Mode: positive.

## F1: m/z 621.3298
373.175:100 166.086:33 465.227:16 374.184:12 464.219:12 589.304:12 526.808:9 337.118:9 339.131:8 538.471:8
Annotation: Best ion formula, uncertain: C34H45N4O7+. This scan alone may not settle the call. RT 228 s.
Peaks: 166.086 = C9H12NO2+; 337.118 = C19H17N2O4+; 373.175 = C20H25N2O5+; 374.184 = C20H26N2O5+•; 464.219 = C26H30N3O5+; 465.227 = C28H33O6+; 589.304 = C33H41N4O6+

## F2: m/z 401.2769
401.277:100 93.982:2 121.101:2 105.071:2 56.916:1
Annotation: Likely formula C22H38N2O3 ([M+Na]+, ion C22H38N2NaO3+). Another ion of the same compound would help confirm this. RT 276 s.
Peaks: 105.071 = C8H9+; 121.101 = C9H13+; 401.277 = C22H38N2NaO3+ precursor

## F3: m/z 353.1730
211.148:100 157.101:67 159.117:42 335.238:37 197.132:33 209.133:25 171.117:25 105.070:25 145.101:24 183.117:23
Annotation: Best ion formula, uncertain: C20H26NaO4+. Another ion of the same compound would help confirm this. RT 239 s.
Peaks: 105.070 = C8H9+; 145.101 = C11H13+; 157.101 = C12H13+; 159.117 = C12H15+; 171.117 = C13H15+; 183.117 = C14H15+; 197.132 = C15H17+; 209.133 = C16H17+; 211.148 = C16H19+

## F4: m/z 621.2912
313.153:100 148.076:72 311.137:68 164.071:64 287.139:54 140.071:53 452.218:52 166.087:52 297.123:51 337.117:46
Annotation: Likely formula C33H40N4O8 ([M+H]+, ion C33H41N4O8+). Likely class: Tetrapyrroles and derivatives. RT 223 s.
Peaks: 140.071 = C7H10NO2+; 148.076 = C9H10NO+; 164.071 = C9H10NO2+; 166.087 = C9H12NO2+; 287.139 = C16H19N2O3+; 297.123 = C17H17N2O3+; 311.137 = C15H21NO6+•; 337.117 = C16H19NO7+•; 452.218 = C25H30N3O5+

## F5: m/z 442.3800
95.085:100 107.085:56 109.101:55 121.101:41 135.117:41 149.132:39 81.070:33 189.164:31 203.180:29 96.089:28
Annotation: By mass alone: 149.132 C11H17+, 135.117 C10H15+, 121.101 C9H13+, 109.101 C8H13+, 107.085 C8H11+, 95.085 C7H11+, 81.070 C6H9+. RT 298 s.

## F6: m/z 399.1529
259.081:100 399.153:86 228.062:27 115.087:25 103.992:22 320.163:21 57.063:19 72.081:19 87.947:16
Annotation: By mass alone: 115.087 C5H11N2O+, 72.081 C4H10N+. RT 180 s.

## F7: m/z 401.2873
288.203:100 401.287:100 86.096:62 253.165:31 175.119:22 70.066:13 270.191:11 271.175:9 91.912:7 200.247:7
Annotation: Tentatively Ile-Arg-Leu, CCC(C)C(N)C(=O)NC(CCCN=C(N)N)C(=O)NC(CC(C)C)C(=O)O or a related isomer (C18H36N6O4, [M+H]+). RT 142 s.
Peaks: 70.066 = C4H8N+; 86.096 = C5H12N+; 175.119 = C6H15N4O2+; 253.165 = C12H21N4O2+; 288.203 = C12H26N5O3+; 401.287 = C18H37N6O4+ precursor

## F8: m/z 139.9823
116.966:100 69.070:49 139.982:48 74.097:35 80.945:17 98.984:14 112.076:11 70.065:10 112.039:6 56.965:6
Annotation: No confident match or formula. RT 38 s.

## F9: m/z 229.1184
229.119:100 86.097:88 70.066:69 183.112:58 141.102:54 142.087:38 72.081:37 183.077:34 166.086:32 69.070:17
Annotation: Likely formula C10H16N2O4 ([M+H]+, ion C10H17N2O4+). Likely class: Carboxylic acids and derivatives. RT 34 s.
Peaks: 69.070 = C5H9+; 70.066 = C4H8N+; 72.081 = C4H10N+; 86.097 = C5H12N+; 141.102 = C7H13N2O+; 142.087 = C7H12NO2+; 166.086 = C9H12NO2+; 183.112 = C9H15N2O2+; 229.119 = C10H17N2O4+ precursor

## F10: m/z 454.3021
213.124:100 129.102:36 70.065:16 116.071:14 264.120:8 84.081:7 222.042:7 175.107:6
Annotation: Best ion formula, uncertain: C22H40N5O5+. RT 144 s.
Structure candidates for C22H39N5O5 [M+H]+, most likely first: CCC(C)C(NC(=O)C(N)CCCCN)C(=O)N1CCCC1C(=O)N1CCCC1C(=O)O (in silico) (0.06); CC(C)CC(NC(=O)C(N)CCCCN)C(=O)N1CCCC1C(=O)N1CCCC1C(=O)O (in silico) (0.04); other (0.90)
Peaks: 70.065 = C4H8N+; 84.081 = C5H10N+; 116.071 = C5H10NO2+; 129.102 = C6H13N2O+; 175.107 = C7H15N2O3+; 213.124 = C10H17N2O3+

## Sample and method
Organism or sample type: Mus musculus
Instrument: Q Exactive
This injection: setting: chronic disruption of rhythms; social defeat: SHC; material: feces; latitude and longitude as deposited: 40.10 N, 107.25 W; strain: C57BL/6N; time: day -1; method: C18 reverse phase, positive mode, Q Exactive; treatment: vehicle (borate-buffered saline)
Dataset: ONR Primary - Stool
Tags: GNPS, stool, sleep, metabolomics
MassIVE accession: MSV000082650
